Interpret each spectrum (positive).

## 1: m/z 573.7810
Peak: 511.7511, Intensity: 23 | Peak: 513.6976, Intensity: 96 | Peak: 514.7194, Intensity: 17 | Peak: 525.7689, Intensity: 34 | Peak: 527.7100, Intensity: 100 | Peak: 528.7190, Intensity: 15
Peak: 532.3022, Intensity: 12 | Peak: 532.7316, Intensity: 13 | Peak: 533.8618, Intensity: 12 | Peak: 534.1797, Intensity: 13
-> Likely inorganic or metal-containing ion. Estimated probability 0.65. It comes off at 18.7 min.

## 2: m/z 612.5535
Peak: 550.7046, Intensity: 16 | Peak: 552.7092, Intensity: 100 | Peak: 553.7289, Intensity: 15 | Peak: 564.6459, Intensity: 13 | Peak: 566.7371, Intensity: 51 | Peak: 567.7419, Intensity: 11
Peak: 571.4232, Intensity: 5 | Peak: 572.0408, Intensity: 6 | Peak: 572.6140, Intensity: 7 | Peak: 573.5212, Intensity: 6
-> Likely inorganic or metal-containing ion. Estimated probability 0.65. It comes off at 18.9 min.

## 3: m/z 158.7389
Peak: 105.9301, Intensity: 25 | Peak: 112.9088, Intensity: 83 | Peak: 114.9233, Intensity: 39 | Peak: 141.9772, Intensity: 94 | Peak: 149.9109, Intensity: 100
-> Likely inorganic or metal-containing ion. Estimated probability 0.65. It comes off at 18.8 min.

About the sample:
Organism or sample type: Fungi
Mass spectrometer: amaZon X
Preparation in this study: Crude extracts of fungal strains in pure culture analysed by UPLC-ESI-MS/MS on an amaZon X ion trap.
Sample: method: UPLC-ESI-MS/MS, amaZon X; material: crude extract of pure fungal culture; setting: root endosphere isolate
Project: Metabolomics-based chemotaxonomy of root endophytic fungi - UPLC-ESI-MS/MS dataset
